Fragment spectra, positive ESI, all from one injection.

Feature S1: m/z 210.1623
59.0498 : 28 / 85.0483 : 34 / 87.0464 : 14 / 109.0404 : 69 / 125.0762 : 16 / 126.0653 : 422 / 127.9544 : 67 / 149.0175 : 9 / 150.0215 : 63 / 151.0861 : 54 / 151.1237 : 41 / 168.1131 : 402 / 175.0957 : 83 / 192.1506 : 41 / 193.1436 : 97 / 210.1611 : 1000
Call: Ion C11H20N3O+, likely [M+H]+ of C11H19N3O; structure open. It comes off at 16.0 min.

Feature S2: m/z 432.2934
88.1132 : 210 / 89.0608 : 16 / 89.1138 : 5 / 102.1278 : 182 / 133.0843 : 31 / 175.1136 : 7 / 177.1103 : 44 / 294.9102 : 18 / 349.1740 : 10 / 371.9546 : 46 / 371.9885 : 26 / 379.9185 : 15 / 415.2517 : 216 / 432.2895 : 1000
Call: By mass alone: 102.1278 C6H16N+, 89.0608 C4H9O2+, 88.1132 C5H14N+. It comes off at 16.3 min.

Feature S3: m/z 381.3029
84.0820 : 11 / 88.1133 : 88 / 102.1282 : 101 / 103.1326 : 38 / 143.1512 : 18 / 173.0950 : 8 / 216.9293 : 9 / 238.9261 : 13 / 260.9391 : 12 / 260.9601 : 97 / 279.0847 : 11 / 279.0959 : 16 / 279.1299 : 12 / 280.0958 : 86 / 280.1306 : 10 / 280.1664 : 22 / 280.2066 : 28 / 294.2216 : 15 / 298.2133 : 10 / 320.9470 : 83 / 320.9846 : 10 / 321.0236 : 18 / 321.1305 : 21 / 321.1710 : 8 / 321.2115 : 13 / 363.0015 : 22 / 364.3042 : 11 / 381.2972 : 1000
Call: By mass alone: 102.1282 C6H16N+, 88.1133 C5H14N+, 84.0820 C5H10N+. It comes off at 13.1 min.

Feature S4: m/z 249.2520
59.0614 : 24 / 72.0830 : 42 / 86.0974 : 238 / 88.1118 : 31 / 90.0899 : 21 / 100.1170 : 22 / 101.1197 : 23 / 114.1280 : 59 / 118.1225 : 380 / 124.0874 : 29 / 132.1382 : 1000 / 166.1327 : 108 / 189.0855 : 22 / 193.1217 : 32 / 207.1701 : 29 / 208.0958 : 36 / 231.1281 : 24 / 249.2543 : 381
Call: By mass alone: 132.1382 C7H18NO+, 118.1225 C6H16NO+. It comes off at 17.8 min.

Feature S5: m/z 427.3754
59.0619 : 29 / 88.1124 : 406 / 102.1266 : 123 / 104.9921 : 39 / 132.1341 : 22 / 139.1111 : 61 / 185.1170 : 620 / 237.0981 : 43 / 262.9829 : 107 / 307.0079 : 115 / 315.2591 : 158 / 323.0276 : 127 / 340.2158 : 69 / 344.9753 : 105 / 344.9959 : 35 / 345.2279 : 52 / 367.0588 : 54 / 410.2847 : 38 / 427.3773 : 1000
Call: Best ion formula, uncertain: C26H51O4+. This scan alone may not settle the call. It comes off at 17.3 min.

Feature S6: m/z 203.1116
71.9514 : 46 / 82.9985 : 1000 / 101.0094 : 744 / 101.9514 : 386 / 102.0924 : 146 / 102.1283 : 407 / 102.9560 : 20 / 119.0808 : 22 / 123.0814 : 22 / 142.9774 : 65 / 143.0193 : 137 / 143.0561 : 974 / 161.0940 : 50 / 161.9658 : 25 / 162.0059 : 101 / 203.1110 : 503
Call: No confident match or formula. It comes off at 16.4 min.

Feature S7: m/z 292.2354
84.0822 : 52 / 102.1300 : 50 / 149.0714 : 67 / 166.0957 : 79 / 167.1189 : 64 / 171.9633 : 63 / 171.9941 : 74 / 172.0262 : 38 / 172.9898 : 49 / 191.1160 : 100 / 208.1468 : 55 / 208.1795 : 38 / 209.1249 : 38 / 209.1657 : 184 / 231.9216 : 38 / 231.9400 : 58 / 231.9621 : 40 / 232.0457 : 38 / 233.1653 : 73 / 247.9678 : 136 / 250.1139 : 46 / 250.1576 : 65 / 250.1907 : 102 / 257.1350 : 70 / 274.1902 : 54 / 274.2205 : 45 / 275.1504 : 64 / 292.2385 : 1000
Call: Losses from the precursor: C3H6 to 250.1907. It comes off at 14.0 min.

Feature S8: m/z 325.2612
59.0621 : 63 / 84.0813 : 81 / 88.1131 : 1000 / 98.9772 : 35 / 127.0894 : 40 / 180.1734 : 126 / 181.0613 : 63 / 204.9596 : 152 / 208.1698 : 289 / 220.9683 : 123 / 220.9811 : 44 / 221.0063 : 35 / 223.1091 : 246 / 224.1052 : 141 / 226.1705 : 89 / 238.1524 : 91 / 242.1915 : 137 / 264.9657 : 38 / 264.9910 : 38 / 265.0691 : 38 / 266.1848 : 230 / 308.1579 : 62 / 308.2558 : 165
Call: By mass alone: 88.1131 C5H14N+, 84.0813 C5H10N+. It comes off at 18.9 min.

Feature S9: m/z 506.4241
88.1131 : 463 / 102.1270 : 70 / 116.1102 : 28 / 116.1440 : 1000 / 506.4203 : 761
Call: By mass alone: 116.1440 C7H18N+, 102.1270 C6H16N+, 88.1131 C5H14N+. It comes off at 17.0 min.

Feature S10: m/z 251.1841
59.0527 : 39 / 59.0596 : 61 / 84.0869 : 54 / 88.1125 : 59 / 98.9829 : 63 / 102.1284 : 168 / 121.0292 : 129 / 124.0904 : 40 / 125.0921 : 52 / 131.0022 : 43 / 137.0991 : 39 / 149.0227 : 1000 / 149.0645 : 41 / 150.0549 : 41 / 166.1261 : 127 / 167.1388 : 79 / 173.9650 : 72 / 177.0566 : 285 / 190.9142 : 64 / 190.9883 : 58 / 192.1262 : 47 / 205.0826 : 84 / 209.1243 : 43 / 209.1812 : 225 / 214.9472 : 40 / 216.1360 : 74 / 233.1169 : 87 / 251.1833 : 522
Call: By mass alone: 102.1284 C6H16N+, 88.1125 C5H14N+, 59.0596 C2H7N2+. It comes off at 18.2 min.

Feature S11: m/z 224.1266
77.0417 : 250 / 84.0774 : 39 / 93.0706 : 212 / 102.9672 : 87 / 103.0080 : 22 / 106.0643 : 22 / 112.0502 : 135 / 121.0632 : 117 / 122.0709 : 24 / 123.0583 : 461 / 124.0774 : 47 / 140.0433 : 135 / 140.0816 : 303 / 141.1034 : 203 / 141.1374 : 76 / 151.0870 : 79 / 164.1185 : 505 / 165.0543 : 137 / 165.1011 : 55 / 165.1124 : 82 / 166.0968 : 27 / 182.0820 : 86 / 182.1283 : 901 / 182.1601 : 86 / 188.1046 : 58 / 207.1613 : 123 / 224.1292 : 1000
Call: Best ion formula, uncertain: C12H18NO3+. It comes off at 18.1 min.

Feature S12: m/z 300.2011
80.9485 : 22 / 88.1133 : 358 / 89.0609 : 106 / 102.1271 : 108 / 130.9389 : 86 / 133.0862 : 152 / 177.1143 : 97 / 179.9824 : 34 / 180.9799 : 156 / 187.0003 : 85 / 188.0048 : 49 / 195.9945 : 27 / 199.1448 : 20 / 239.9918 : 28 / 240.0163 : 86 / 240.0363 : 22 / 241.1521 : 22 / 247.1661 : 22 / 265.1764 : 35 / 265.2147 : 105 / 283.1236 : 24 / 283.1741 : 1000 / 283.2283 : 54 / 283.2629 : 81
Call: Losses from the precursor: NH3 to 283.1741. By mass alone: 102.1271 C6H16N+, 89.0609 C4H9O2+, 88.1133 C5H14N+. It comes off at 15.1 min.

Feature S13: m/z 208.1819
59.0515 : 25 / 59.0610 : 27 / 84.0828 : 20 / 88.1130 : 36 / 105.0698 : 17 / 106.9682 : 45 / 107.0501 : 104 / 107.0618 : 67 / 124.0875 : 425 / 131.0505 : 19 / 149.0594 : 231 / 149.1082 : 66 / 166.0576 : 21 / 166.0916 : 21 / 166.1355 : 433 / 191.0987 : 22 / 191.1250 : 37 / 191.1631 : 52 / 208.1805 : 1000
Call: Losses from the precursor: C3H6 to 166.1355, C3H9N to 149.1082. By mass alone: 88.1130 C5H14N+, 59.0610 C2H7N2+. It comes off at 18.3 min.

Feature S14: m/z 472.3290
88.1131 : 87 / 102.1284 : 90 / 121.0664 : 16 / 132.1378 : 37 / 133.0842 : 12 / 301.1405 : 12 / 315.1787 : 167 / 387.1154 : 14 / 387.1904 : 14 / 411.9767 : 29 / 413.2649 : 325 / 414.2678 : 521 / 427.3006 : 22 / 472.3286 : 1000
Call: By mass alone: 132.1378 C7H18NO+, 102.1284 C6H16N+, 88.1131 C5H14N+. It comes off at 12.9 min.

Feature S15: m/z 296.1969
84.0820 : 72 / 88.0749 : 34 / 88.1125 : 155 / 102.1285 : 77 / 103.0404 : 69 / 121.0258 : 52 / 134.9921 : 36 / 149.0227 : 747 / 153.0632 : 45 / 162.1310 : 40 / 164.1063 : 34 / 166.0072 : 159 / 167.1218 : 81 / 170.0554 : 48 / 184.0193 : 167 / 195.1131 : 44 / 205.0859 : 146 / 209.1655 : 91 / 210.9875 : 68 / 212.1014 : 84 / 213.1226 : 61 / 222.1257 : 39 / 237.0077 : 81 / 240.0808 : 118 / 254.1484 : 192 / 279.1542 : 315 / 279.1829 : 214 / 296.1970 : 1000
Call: By mass alone: 170.0554 C6H8N3O3+, 102.1285 C6H16N+, 88.1125 C5H14N+, 84.0820 C5H10N+. It comes off at 14.9 min.

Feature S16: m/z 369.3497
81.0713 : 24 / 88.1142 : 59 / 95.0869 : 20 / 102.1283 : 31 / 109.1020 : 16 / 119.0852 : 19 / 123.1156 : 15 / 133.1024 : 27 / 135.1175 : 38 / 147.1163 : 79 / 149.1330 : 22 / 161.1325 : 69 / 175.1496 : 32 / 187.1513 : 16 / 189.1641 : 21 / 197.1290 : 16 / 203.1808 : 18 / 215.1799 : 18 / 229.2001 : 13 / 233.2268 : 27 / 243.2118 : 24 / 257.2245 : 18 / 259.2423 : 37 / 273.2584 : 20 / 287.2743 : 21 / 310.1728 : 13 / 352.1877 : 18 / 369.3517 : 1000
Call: Best ion formula, uncertain: C27H45+. Confidence 0.80. It comes off at 14.4 min.
Peak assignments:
109.1020: C8H13+
119.0852: C9H11+
133.1024: C10H13+
135.1175: C10H15+
147.1163: C11H15+
149.1330: C11H17+
161.1325: C12H17+
175.1496: C13H19+ (loss of C14H26)
189.1641: C14H21+ (loss of C13H24)
203.1808: C15H23+ (loss of C12H22)
215.1799: C16H23+ (loss of C11H22)
233.2268: C17H29+ (loss of C10H16)
243.2118: C18H27+ (loss of C9H18)
259.2423: C19H31+ (loss of C8H14)
273.2584: C20H33+ (loss of C7H12)
287.2743: C21H35+ (loss of C6H10)
369.3517: C27H45+ (precursor)

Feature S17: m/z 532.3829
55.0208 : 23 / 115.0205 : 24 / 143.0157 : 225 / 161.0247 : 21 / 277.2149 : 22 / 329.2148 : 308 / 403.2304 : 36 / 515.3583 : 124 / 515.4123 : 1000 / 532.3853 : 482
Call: Best ion formula, uncertain: C28H54NO8+. This scan alone may not settle the call. It comes off at 17.2 min.

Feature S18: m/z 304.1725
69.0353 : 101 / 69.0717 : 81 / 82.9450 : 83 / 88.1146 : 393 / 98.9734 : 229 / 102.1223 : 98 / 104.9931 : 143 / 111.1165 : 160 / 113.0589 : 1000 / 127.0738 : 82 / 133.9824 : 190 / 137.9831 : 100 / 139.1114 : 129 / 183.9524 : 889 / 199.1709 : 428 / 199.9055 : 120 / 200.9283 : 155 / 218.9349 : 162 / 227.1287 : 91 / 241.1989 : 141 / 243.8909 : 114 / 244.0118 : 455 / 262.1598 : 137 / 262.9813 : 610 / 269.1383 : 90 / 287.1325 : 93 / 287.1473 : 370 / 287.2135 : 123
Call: Losses from the precursor: NH3 to 287.1473. By mass alone: 111.1165 C8H15+. It comes off at 15.4 min.

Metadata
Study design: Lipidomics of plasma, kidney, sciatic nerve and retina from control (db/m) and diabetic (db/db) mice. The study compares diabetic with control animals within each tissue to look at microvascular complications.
Run type: pooled QC
Dataset: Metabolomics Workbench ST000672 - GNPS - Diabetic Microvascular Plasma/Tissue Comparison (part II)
